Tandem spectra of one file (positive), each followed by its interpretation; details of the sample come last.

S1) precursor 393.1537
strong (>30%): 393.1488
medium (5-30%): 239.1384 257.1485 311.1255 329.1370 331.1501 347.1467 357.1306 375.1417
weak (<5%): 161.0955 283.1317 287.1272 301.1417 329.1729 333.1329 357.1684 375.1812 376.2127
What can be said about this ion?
Neutral losses: H2O to 375.1417, 2 H2O to 357.1306, CH2O2 to 347.1467, CH2O2 + H2O to 329.1370. No formula scored well. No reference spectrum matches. tR 285 s.

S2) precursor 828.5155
strong (>30%): 89.0591 [C4H9O2+] 133.0853 [C6H13O3+]
medium (5-30%): 87.0434 [C4H7O2+] 107.0693 [C4H11O3+] 131.0688 [C6H11O3+] 177.1102 185.0183 810.3366
weak (<5%): 63.0592 169.2125 184.0709 204.9314 236.1201 408.6800 446.1655 459.1288 525.4713 613.2993
Which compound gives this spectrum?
Best ion formula, uncertain: C36H78NO19+. This ion alone may not settle the call. tR 285 s.

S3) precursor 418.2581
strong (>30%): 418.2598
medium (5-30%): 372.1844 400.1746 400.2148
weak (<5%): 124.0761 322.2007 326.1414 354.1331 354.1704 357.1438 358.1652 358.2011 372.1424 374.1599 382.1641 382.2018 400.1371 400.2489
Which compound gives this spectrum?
No formula scored well. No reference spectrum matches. tR 286 s.

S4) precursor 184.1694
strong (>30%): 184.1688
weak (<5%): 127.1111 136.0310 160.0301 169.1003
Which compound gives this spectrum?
Composition C11H22NO+; not identified further. tR 288 s.

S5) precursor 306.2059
strong (>30%): 306.2063 [C18H28NO3+ precursor]
medium (5-30%): 288.1944 [C18H26NO2+ loss of H2O]
weak (<5%): 160.1122 242.1196 246.1103 260.1269 260.1648 262.1463 268.1035 270.1830 274.1073 288.0884 288.1243 288.1629
Which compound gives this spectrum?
Likely formula C18H27NO3 ([M+H]+, ion C18H28NO3+). tR 289 s.
Ranked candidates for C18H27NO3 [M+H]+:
- Preubetain E, CN1C(CCCCCC(=O)O)CC(O)C1Cc1ccccc1 (0.10)
- CCCCCC(O)C=CCNC(Cc1ccccc1)C(=O)O (0.03)
- CC(CCC(=O)O)C1CCC2C3CCC(=O)NC3=CCC12C (0.03)
- something else (0.84)

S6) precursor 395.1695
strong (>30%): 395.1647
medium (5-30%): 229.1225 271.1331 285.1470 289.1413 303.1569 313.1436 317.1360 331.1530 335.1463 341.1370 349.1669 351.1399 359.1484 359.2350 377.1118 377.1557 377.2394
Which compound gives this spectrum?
Neutral losses: 3 H2O to 341.1370, C2H4O2 to 335.1463, CH2O2 + H2O to 331.1530. No formula scored well. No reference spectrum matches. tR 289 s.

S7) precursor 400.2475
strong (>30%): 400.2466 [C24H34NO4+ precursor]
medium (5-30%): 215.1660 [C15H21N+•]
weak (<5%): 200.1423 [C14H18N+] 214.1582 [C15H20N+ loss of C9H14O4] 216.1694 247.1564 270.2204 [C19H28N+ loss of C5H6O4]
Best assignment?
Best ion formula, uncertain: C24H34NO4+. This scan alone may not settle the call. tR 291 s.

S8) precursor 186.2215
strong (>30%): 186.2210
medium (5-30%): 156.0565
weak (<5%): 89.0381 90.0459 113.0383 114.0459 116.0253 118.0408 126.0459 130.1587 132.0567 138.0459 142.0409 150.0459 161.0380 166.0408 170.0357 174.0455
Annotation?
Best ion formula, uncertain: C12H28N+. The call may need more than this one scan. tR 294 s.

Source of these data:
Source given for the study: environmental samples
Acquired on: LTQ Orbitrap Elite
Preparation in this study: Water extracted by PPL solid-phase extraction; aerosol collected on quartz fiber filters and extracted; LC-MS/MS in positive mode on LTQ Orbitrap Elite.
Extract: PPL solid-phase extraction
Material: seawater or river water
Method: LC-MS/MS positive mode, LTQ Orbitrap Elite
Latitude and longitude as deposited: 32.63 N, 117.14 W
Setting: surf zone
Title: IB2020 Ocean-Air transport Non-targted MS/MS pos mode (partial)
